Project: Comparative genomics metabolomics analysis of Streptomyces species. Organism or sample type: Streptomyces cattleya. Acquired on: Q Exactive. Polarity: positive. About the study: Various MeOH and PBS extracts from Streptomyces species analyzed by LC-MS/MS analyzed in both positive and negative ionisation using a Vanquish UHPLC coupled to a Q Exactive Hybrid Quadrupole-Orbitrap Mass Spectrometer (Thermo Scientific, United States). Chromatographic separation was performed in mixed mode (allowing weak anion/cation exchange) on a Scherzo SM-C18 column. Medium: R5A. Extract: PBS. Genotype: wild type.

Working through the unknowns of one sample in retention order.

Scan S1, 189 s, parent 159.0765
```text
86.0607(100) [C4H8NO+ (loss of C2H3NO2)]
97.0291(68) [C5H5O2+ (loss of CH6N2O)]
105.0702(65)
98.0970(57)
115.0392(48) [C5H7O3+ (loss of CH4N2)]
113.0235(46) [C5H5O3+ (loss of CH6N2)]
90.0558(44) [C3H8NO2+ (loss of C3H3NO)]
87.0446(40) [C4H7O2+ (loss of C2H4N2O)]
115.1312(40)
133.0653(39)
144.1020(35)
99.0558(34) [C4H7N2O+ (loss of C2H4O2)]
119.0858(32)
73.0292(26) [C3H5O2+ (loss of C3H6N2O)]
84.0813(26) [C5H10N+ (loss of CHNO3)]
115.0952(25)
137.9983(25)
133.0843(23)
98.0604(20) [C5H8NO+ (loss of CH3NO2)]
144.0657(19)
115.0872(19) [C5H11N2O+ (loss of CO2)]
143.0342(18)
125.0232(18)
133.1015(17)
101.0239(17) [C4H5O3+ (loss of C2H6N2)]
91.0546(16)
72.0816(15) [C4H10N+ (loss of C2HNO3)]
85.0291(15) [C4H5O2+ (loss of C2H6N2O)]
114.1278(14)
79.0549(14)
116.0708(13) [C5H10NO2+ (loss of HNCO)]
101.0600(13) [C5H9O2+ (loss of CH2N2O)]
131.0690(13)
118.0657(12)
133.0750(12)
97.0654(12)
```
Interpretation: Ion C6H11N2O3+, likely [M+H]+ of C6H10N2O3; structure open. Confidence 0.84.

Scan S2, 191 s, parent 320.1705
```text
320.1716(100) [C15H22N5O3+ (precursor)]
261.1235(84) [C14H17N2O3+ (loss of CH5N3)]
233.1284(32) [C13H17N2O2+ (loss of C2H5N3O)]
98.0606(20) [C5H8NO+]
173.1285(16) [C8H17N2O2+ (loss of C7H5N3O)]
303.1453(12) [C15H19N4O3+ (loss of NH3)]
216.1023(10) [C13H14NO2+ (loss of C2H8N4O)]
130.0866(8) [C6H12NO2+ (loss of C9H10N4O)]
136.0757(8) [C8H10NO+ (loss of C7H12N4O2)]
74.0607(7) [C3H8NO+]
155.0816(6) [C7H11N2O2+ (loss of C8H11N3O)]
107.0495(6) [C7H7O+]
70.0659(6) [C4H8N+]
203.1028(6)
260.1400(5) [C14H18N3O2+ (loss of CH4N2O)]
175.1080(5) [C7H15N2O3+ (loss of C8H7N3)]
85.0403(5) [C3H5N2O+]
188.1074(5) [C12H14NO+ (loss of C3H8N4O2)]
72.0816(5) [C4H10N+]
84.0450(4) [C4H6NO+]
84.0814(4) [C5H10N+]
201.1240(4) [C9H17N2O3+ (loss of C6H5N3)]
134.0603(4) [C8H8NO+ (loss of C7H14N4O2)]
146.0600(3)
157.0975(3)
100.0760(3)
121.0648(3)
127.0866(3)
219.1338(3)
112.0757(3)
232.1440(3)
120.0658(2)
86.0967(2)
101.0711(2)
258.1454(2)
130.0499(2)
```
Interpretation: Tentatively N=C(N)NCCCC1NC(=O)C(Cc2ccc(O)cc2)NC1=O or a related isomer (C15H21N5O3, [M+H]+). Confidence 0.68.
Ranked candidates for C15H21N5O3 [M+H]+: N=C(N)NCCCC1NC(=O)C(Cc2ccc(O)cc2)NC1=O (0.68) | not listed (0.32)

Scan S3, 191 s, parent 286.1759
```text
70.0658(100) [C4H8N+]
286.1759(46) [C13H24N3O4+ (precursor)]
189.1234(39) [C8H17N2O3+ (loss of C5H7NO)]
126.0916(34) [C7H12NO+ (loss of C6H12N2O3)]
84.0814(15) [C5H10N+]
141.1023(9) [C7H13N2O+ (loss of C6H11NO3)]
169.0972(8) [C8H13N2O2+ (loss of C5H11NO2)]
143.1180(7) [C7H15N2O+ (loss of C6H9NO3)]
86.0969(4) [C5H12N+]
140.0708(4)
112.0762(3)
183.1495(2)
115.0869(2)
```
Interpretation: Ion C13H24N3O4+, likely [M+H]+ of C13H23N3O4; structure open. Class: Carboxylic acids and derivatives. A better scan would help confirm this. Confidence 0.88.
Ranked candidates for C13H23N3O4 [M+H]+: CC(=O)NCCCCC(NC(=O)C1CCCN1)C(=O)O (in silico) (0.15) | not listed (0.85)

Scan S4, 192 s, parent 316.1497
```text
70.0659(100) [C4H8N+]
185.0921(26) [C8H13N2O3+ (loss of C5H9NO3)]
127.0868(24) [C6H11N2O+ (loss of C7H11NO5)]
201.1235(24) [C9H17N2O3+ (loss of C4H5NO3)]
316.1518(17) [C13H22N3O6+ (precursor)]
184.0720(14) [C7H10N3O3+ (loss of C6H12O3)]
213.0870(13) [C9H13N2O4+ (loss of C4H9NO2)]
155.0816(12) [C7H11N2O2+ (loss of C6H11NO4)]
138.0663(10) [C6H8N3O+ (loss of C7H14O5)]
88.0398(8) [C3H6NO2+]
84.0815(7) [C5H10N+]
116.0709(6) [C5H10NO2+]
125.0714(6) [C6H9N2O+ (loss of C7H13NO5)]
281.1138(5) [C13H17N2O5+ (loss of H2O + NH3)]
104.0711(5) [C4H10NO2+]
211.1079(5) [C10H15N2O3+ (loss of C3H7NO3)]
167.0807(5)
259.1293(4) [C11H19N2O5+ (loss of C2H3NO)]
284.1355(4)
196.0606(3)
239.1027(3)
84.0450(3)
144.0659(3)
162.0765(3)
129.1025(3)
72.0816(3)
102.0555(2)
167.0932(2)
```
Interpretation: Ion C13H22N3O6+, likely [M+H]+ of C13H21N3O6; structure open. Confidence 0.84.

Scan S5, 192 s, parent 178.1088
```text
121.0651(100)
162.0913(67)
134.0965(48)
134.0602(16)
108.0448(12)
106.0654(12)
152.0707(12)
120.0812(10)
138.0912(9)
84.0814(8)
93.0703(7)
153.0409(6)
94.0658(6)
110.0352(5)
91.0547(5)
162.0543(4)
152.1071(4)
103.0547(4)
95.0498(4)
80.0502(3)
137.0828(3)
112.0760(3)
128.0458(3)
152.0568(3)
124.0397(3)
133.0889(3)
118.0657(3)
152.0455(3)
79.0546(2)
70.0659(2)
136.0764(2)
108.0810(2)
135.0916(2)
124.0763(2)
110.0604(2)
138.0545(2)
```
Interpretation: By mass alone: 138.0912 C8H12NO+, 134.0965 C9H12N+, 121.0651 C8H9O+, 120.0812 C8H10N+, 108.0448 C6H6NO+, 106.0654 C7H8N+, 84.0814 C5H10N+. No confident formula. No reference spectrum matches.

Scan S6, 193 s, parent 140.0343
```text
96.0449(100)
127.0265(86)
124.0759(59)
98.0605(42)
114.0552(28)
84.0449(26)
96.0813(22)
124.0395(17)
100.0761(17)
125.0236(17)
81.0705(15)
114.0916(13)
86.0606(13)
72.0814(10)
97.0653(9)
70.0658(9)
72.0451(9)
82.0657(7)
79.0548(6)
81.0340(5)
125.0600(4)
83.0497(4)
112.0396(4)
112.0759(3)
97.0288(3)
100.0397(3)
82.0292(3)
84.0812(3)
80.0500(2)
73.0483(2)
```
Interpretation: Ion formula probably C6H6NO3+. A better scan would help confirm this.

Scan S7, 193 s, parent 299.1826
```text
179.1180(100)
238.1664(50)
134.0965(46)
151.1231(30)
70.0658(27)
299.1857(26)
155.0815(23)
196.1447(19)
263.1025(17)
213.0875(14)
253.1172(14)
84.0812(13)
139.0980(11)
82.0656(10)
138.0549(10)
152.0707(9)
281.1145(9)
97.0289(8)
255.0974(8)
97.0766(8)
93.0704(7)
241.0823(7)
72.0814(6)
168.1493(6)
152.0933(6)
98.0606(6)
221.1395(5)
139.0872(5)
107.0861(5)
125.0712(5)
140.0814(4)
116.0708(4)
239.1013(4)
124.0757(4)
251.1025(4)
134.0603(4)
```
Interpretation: By mass alone: 168.1493 C9H18N3+, 152.0933 C6H10N5+, 151.1231 C9H15N2+, 139.0980 C6H11N4+, 134.0965 C9H12N+, 98.0606 C5H8NO+, 97.0766 C5H9N2+, 97.0289 C5H5O2+, 93.0704 C7H9+, 84.0812 C5H10N+, 82.0656 C5H8N+, 72.0814 C4H10N+, 70.0658 C4H8N+. Possible markers: 70.0658 (proline immonium). Candidate ion formulas, none certain: C12H23N6O3+, score 0.21. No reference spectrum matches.

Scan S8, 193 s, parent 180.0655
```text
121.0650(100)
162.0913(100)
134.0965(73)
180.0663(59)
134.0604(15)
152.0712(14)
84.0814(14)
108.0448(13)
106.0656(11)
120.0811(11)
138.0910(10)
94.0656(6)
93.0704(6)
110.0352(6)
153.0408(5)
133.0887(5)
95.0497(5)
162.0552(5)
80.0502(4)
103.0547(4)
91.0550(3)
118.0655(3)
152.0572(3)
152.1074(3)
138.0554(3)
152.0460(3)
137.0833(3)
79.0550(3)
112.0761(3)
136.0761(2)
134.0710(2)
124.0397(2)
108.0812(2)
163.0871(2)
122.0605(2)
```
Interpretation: Ion formula probably C9H10NO3+. A better scan would help confirm this.

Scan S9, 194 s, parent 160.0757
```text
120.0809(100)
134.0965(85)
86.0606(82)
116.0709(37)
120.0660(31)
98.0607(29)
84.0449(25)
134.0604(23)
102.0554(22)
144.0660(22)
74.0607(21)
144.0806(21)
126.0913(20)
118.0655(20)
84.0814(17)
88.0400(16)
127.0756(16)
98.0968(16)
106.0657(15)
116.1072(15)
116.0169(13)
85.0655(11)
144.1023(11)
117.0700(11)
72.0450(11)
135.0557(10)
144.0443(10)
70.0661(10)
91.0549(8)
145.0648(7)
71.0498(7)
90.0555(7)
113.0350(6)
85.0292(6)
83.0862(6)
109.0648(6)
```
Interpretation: Ion formula probably C10H10NO+.

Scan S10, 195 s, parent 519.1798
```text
519.1799(100) [C19H32N2NaO13+ (precursor)]
226.0687(26) [C8H13NNaO5+]
447.1585(19) [C16H28N2NaO11+ (loss of C3H4O2)]
244.0794(16) [C8H15NNaO6+]
429.1482(15) [C16H26N2NaO10+ (loss of C3H6O3)]
316.1004(13) [C11H19NNaO8+]
138.0551(7) [C7H8NO2+]
346.1106(4) [C12H21NNaO9+ (loss of C7H11NO4)]
501.1710(3) [C19H30N2NaO12+ (loss of H2O)]
208.0585(3) [C8H11NNaO4+]
148.0371(2) [C6H7NNaO2+]
298.0912(1) [C11H17NNaO7+]
126.0552(1) [C6H8NO2+]
166.0482(1) [C6H9NNaO3+]
411.1379(1) [C16H24N2NaO9+ (loss of C3H8O4)]
143.0319(1)
144.0658(1)
96.0449(1)
369.1290(1)
178.0461(1)
84.0449(1)
113.0216(1)
167.0322(1)
124.0376(1)
351.1162(1)
210.0736(1)
168.0652(1)
286.0897(1)
```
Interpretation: Likely (NAG)(NAM)-None, CC(=O)NC1C(OC2C(CO)OC(O)C(NC(C)=O)C2OC(C)C(=O)O)OC(CO)C(O)C1O (C19H32N2O13, [M+Na]+). Confidence 0.75.
Ranked candidates for C19H32N2O13 [M+Na]+: (NAG)(NAM)-None, CC(=O)NC1C(OC2C(CO)OC(O)C(NC(C)=O)C2OC(C)C(=O)O)OC(CO)C(O)C1O (0.75) | CC(=O)NC(C=O)C(OC(C)C(=O)O)C(OC1OC(CO)C(O)C(O)C1NC(C)=O)C(O)CO (0.10) | beta-MurNAc-(1->4)-GlcpNAc, CC(=O)NC1C(O)OC(CO)C(OC2OC(CO)C(O)C(OC(C)C(=O)O)C2NC(C)=O)C1O (0.03) | not listed (0.12)

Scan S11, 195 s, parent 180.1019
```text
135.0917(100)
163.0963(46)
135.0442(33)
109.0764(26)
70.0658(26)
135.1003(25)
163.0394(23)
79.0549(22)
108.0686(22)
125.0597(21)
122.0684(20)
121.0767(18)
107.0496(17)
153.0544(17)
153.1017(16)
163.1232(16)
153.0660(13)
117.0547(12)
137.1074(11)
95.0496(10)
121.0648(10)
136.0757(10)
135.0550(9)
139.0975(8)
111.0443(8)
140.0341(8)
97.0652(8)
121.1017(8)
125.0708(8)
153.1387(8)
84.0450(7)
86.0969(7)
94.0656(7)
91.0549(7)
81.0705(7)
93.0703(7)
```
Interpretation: Ion formula probably C10H14NO2+. Some main peaks are unassigned, so the spectrum may be mixed.

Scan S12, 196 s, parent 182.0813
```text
166.0860(100)
138.0550(94) [C7H8NO2+ (loss of C2H4O)]
125.0235(63) [C6H5O3+ (loss of C3H7N)]
112.0761(55) [C6H10NO+ (loss of C3H2O2)]
110.0604(45) [C6H8NO+ (loss of C3H4O2)]
96.0449(35) [C5H6NO+ (loss of C4H6O2)]
156.0656(35) [C7H10NO3+ (loss of C2H2)]
138.0663(34)
84.0450(32) [C4H6NO+ (loss of C5H6O2)]
107.0861(29) [C8H11+ (loss of CHNO3)]
142.0499(26) [C6H8NO3+ (loss of C3H4)]
138.1027(25)
138.0914(24) [C8H12NO+ (loss of CO2)]
166.0497(23) [C8H8NO3+ (loss of CH4)]
166.0981(22)
114.0554(19) [C5H8NO2+ (loss of C4H4O)]
70.0659(18) [C4H8N+ (loss of C5H4O3)]
120.0812(18) [C8H10N+ (loss of CH2O3)]
97.0765(16)
138.0224(16)
98.0794(16)
138.0388(15)
166.1219(14)
97.0289(12) [C5H5O2+ (loss of C4H7NO)]
124.0393(11) [C6H6NO2+ (loss of C3H6O)]
82.0657(11) [C5H8N+ (loss of C4H4O3)]
151.0628(11) [C8H9NO2+•]
79.0549(10) [C6H7+ (loss of C3H5NO3)]
84.0813(10) [C5H10N+ (loss of C4H2O3)]
156.1021(9)
124.0760(9) [C7H10NO+ (loss of C2H2O2)]
136.0758(8) [C8H10NO+ (loss of CH2O2)]
128.0710(8) [C6H10NO2+ (loss of C3H2O)]
98.0604(8) [C5H8NO+ (loss of C4H4O2)]
80.0502(8) [C5H6N+ (loss of C4H6O3)]
94.0655(8) [C6H8N+ (loss of C3H4O3)]
```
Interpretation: Composition C9H12NO3+; not identified further. Confidence 0.94.

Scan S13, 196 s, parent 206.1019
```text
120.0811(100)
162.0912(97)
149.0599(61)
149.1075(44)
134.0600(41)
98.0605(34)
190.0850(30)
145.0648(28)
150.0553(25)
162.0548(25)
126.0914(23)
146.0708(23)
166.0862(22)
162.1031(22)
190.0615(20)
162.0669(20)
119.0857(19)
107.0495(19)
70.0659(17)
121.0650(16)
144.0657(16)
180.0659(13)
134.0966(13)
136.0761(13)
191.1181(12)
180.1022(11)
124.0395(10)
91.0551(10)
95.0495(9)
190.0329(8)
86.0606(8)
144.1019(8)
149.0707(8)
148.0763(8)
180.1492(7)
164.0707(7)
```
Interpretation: Ion formula probably C8H16NO5+. Some main peaks are unassigned, so the spectrum may be mixed.

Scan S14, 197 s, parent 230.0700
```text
174.0333(100)
138.0220(83) [C3H8NO3S+ (loss of C3H8O3)]
230.0700(72) [C6H16NO6S+ (precursor)]
70.0658(26) [C4H8N+ (loss of C2H8O6S)]
126.0222(23) [C2H8NO3S+ (loss of C4H8O3)]
130.0433(16)
212.1108(14)
164.0375(13) [C5H10NO3S+ (loss of CH6O3)]
120.0116(12) [C3H6NO2S+ (loss of C3H10O4)]
114.0553(12) [C5H8NO2+ (loss of CH8O4S)]
138.0550(10)
157.0067(10)
184.1083(9)
169.0544(7)
174.0871(7)
108.0118(7) [C2H6NO2S+ (loss of C4H10O4)]
212.0585(6) [C6H14NO5S+ (loss of H2O)]
159.0765(5)
115.0870(4)
115.0391(4) [C5H7O3+ (loss of CH9NO3S)]
111.0015(4)
71.0498(4)
90.0554(4)
84.0449(4)
113.0715(3)
82.0657(3)
213.0445(3)
139.0865(3)
89.0174(3)
130.0976(2)
194.0812(2)
166.0503(2)
86.0605(2)
83.0689(2)
156.0473(2)
```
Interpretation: Composition C6H16NO6S+; not identified further. Confidence 0.92.

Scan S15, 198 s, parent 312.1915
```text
70.0659(100) [C4H8N+]
213.1234(75) [C10H17N2O3+ (loss of C5H9NO)]
84.0815(41) [C5H10N+]
197.1286(32) [C10H17N2O2+ (loss of C5H9NO2)]
312.1930(28) [C15H26N3O4+ (precursor)]
169.1337(26) [C9H17N2O+ (loss of C6H9NO3)]
294.1448(24)
116.0709(23) [C5H10NO2+ (loss of C10H16N2O2)]
72.0815(20) [C4H10N+]
138.0547(16) [C7H8NO2+ (loss of C8H18N2O2)]
230.1290(16) [C13H16N3O+ (loss of C2H10O3)]
110.0605(13) [C6H8NO+]
183.1130(12) [C9H15N2O2+ (loss of C6H11NO2)]
267.1700(12) [C14H23N2O3+ (loss of CH3NO)]
86.0972(8) [C5H12N+]
266.1511(8) [C13H20N3O3+ (loss of C2H6O)]
175.1194(7)
98.0604(7) [C5H8NO+]
140.0180(6)
137.0713(6) [C7H9N2O+ (loss of C8H17NO3)]
294.1816(6) [C15H24N3O3+ (loss of H2O)]
220.1451(5) [C12H18N3O+ (loss of C3H8O3)]
197.0916(5) [C9H13N2O3+ (loss of C6H13NO)]
136.0623(4)
83.0611(4) [C4H7N2+]
213.0482(4)
94.0657(4) [C6H8N+]
134.0961(4)
163.0870(4)
253.1190(4)
203.1179(4)
212.1190(4)
142.0483(4)
158.0931(3)
126.0553(3)
248.1413(3)
```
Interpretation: Likely Val-pro-pro, CC(C)C(N)C(=O)N1CCCC1C(=O)N1CCCC1C(=O)O or a close isomer (C15H25N3O4, [M+H]+). Confidence 0.81.
Ranked candidates for C15H25N3O4 [M+H]+: Val-pro-pro, CC(C)C(N)C(=O)N1CCCC1C(=O)N1CCCC1C(=O)O (0.35) | not listed (0.65)
